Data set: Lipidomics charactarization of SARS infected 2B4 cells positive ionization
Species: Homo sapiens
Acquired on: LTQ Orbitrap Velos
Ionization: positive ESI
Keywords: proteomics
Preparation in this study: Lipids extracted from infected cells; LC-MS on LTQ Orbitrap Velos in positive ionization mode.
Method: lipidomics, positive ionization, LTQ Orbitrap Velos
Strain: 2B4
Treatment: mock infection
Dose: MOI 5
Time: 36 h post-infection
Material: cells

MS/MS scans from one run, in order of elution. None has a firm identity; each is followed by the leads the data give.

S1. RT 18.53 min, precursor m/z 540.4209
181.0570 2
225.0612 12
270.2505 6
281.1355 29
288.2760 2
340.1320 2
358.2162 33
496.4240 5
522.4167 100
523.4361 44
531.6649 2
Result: Best ion formula, uncertain: C31H58NO6+.

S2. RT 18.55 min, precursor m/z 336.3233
95.0849 28 C7H11+
97.1005 17 C7H13+
100.0750 7 C5H10NO+
107.0847 5 C8H11+
109.1003 26 C8H13+
111.1160 9 C8H15+
114.0905 11 C6H12NO+
119.0848 6 C9H11+
121.1002 13 C9H13+
123.1159 19 C9H15+
128.1060 10 C7H14NO+
133.1002 9 C10H13+
135.1157 15 C10H15+
137.1313 11 C10H17+
142.1217 6 C8H16NO+
147.1157 9 C11H15+
149.1311 10 C11H17+
151.1471 6 C11H19+
156.1370 6 C9H18NO+
161.1312 11 C12H17+
163.1468 7 C12H19+
175.1467 9 C13H19+
189.1623 6
205.1933 6 C15H25+
219.2090 6 C16H27+
301.2865 65 C22H37+
319.2971 100 C22H39O+
336.3232 80 C22H42NO+ (precursor)
Result: A weak lead: FA 22:2 amide, C22H41NO, [M+H]+. Estimated probability 0.81.

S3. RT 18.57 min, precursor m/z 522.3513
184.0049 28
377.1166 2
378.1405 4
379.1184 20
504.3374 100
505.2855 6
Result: Best ion formula, uncertain: C26H53NO7P+.

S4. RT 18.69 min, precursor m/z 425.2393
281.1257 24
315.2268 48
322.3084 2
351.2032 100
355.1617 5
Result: Tentative formulas, best first: C21H39NaO5P+ (score 0.11, explains 86%).

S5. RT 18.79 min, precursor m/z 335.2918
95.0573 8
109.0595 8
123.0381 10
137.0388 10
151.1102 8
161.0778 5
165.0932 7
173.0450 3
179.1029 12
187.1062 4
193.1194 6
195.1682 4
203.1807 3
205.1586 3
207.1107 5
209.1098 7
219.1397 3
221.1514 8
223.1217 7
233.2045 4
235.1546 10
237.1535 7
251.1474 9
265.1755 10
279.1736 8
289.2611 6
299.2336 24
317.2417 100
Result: The ion is C22H39O2+. This scan alone may not settle the call. Much of the strong signal is not assigned to this ion.

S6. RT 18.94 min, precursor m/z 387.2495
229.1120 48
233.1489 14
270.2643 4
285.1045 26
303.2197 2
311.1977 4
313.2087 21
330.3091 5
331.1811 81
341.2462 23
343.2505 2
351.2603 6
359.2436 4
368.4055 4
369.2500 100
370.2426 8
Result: Best ion formula, uncertain: C24H35O4+. Much of the strong signal is not assigned to this ion.

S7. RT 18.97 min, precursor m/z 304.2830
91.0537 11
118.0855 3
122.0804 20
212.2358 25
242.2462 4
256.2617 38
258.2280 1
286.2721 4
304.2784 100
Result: Tentative formulas, best first: C17H38NO3+ (score 0.77, explains 96%). The first would be C17H37NO3 as [M+H]+. If C17H38NO3+: fragment formulas: 286.2721 C17H36NO2+, 256.2617 C16H34NO+, 242.2462 C15H32NO+, 212.2358 C14H30N+, 122.0804 C4H12NO3+, 118.0855 C5H12NO2+, 91.0537 C7H7+. Losses from the precursor: H2O to 286.2721.

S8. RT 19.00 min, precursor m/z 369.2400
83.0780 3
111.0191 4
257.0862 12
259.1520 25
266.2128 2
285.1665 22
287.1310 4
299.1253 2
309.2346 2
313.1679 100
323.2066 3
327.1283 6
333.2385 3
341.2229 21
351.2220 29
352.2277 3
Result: The ion is C24H33O3+. This scan alone may not settle the call. Much of the strong signal is not assigned to this ion.

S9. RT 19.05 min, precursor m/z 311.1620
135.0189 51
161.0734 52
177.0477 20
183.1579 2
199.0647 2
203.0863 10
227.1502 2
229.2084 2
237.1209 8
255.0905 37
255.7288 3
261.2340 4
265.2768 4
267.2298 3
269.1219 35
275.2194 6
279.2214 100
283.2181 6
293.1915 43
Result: The ion is C20H23O3+. This scan alone may not settle the call. Much of the strong signal is not assigned to this ion.

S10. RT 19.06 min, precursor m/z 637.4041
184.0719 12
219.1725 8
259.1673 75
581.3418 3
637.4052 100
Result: Tentative formulas, best first: C39H57O7+ (score 0.84, explains 91%). The first would be C39H56O7 as [M+H]+. If C39H57O7+: assigned ions: 259.1673 C17H23O2+, 219.1725 C15H23O+.

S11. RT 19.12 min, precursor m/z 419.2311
109.1002 3
121.1002 3
133.0637 3
135.0793 43 C9H11O+
159.1003 5
201.1104 5
202.1143 4
221.1497 5
233.1494 15
251.0446 40 C12H12O4P+
270.2768 4
284.2910 4
298.3076 3
303.2267 37
307.1069 100 C16H20O4P+
316.3177 3
317.2434 8
327.2262 7
330.2448 4
345.1582 3
345.2363 13
349.2319 13
362.1575 5
363.1683 95 C20H28O4P+
373.2680 23
381.1980 3
383.2916 3
401.1782 4
Result: C24H36O4P+; most likely C24H35O4P as [M+H]+. No structure assigned. Estimated probability 0.78.

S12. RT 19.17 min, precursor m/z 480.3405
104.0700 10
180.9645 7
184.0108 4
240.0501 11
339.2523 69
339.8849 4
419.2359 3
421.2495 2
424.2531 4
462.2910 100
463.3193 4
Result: The ion is C24H51NO6P+. This scan alone may not settle the call.

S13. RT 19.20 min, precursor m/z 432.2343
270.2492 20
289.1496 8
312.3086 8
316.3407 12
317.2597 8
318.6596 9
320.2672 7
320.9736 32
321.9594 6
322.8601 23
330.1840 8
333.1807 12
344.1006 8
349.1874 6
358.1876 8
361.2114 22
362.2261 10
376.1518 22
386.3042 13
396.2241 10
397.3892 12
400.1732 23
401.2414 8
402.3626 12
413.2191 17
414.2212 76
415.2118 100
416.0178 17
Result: Best ion formula, uncertain: C24H34NO6+. This scan alone may not settle the call.

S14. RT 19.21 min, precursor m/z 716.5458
97.1003 7 C7H13+
99.1165 2
111.1162 3
117.0901 13 C6H13O2+
131.0690 5 C6H11O3+
133.0848 100 C6H13O3+
177.1105 21 C8H17O4+
184.0717 15 C9H12O4+•
533.3763 5
Result: [M+NH4]+ of C36H74O12; a weak lead is CCCCCCCCCCCCCCOCCOCCOCCOCCOCCOCCOCCOCCOCCOCCOCCO or something close to it. Estimated probability 0.52.
Structure candidates for C36H74O12 [M+NH4]+, most likely first: 0.52 CCCCCCCCCCCCCCOCCOCCOCCOCCOCCOCCOCCOCCOCCOCCOCCO; 0.48 something else

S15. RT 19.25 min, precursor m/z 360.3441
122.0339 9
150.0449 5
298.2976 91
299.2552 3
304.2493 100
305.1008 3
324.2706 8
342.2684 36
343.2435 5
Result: Best ion formula, uncertain: C21H46NO3+.

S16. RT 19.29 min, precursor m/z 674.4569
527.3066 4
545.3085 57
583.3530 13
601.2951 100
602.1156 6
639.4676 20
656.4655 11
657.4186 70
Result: Best ion formula, uncertain: C39H64NO8+. This scan alone may not settle the call. Much of the strong signal is not assigned to this ion.

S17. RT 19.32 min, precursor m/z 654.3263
91.0536 8 C7H7+
93.0693 6 C7H9+
95.0849 12 C7H11+
97.1004 5 C7H13+
105.0696 6 C8H9+
109.1006 5 C8H13+
119.0847 12 C9H11+
121.0639 5 C8H9O+
131.0846 6 C10H11+
151.0146 6 C4H8O4P+
153.0111 16
184.0719 100 C5H15NO4P+
185.0755 18
186.0759 11
219.0996 38 C13H15O3+
219.1728 18 C15H23O+
220.1033 6
233.1518 10 C15H21O2+
259.1670 35 C17H23O2+
275.1620 29 C17H23O3+
276.1648 5
525.1780 9 C25H35O8P2+
581.2365 31 C29H43O8P2+
594.9293 8
595.9421 5
597.3382 20
598.3384 11 C31H54NO6P2+
637.3005 10 C33H51O8P2+
Result: Best ion formula, uncertain: C33H54NO8P2+. This scan alone may not settle the call. Estimated probability 0.83.

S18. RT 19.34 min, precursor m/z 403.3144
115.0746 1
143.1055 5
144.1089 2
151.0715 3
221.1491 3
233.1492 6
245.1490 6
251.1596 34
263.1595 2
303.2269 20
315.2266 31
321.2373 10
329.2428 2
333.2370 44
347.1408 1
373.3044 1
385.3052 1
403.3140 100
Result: Tentative formulas, best first: C24H44NaO3+ (score 0.09, explains 92%). Fragments with one fitting formula: 143.1055 C8H15O2+.

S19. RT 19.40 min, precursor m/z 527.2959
149.0585 20 C9H9O2+
159.0792 5 C11H11O+
163.1104 93 C11H15O+
201.0892 3
205.1207 8 C13H17O2+
239.0450 4
240.0485 3
305.1722 5 C18H25O4+
309.1310 2
323.1823 3
344.2039 3
365.1929 27 C20H29O6+
414.0548 2
469.1136 3
470.1171 16
471.1187 6
471.2343 12 C27H35O7+
527.2963 100 C31H43O7+ (precursor)
Result: C31H43O7+; most likely C31H42O7 as [M+H]+. No structure assigned. Estimated probability 0.85.
Structure candidates, most likely first: 0.17 CC(C)(C)c1cc(CCC(=O)OCC2(COC(=O)CCc3ccc(O)c(C(C)(C)C)c3)COC2)ccc1O as [M+H]+ (in silico); 0.10 CC(C)(C)c1cc(CCC(=O)OCC(CO)(CO)COC(=O)CCc2ccc(O)c(C(C)(C)C)c2)ccc1O as [M+H-H2O]+; 0.73 something else
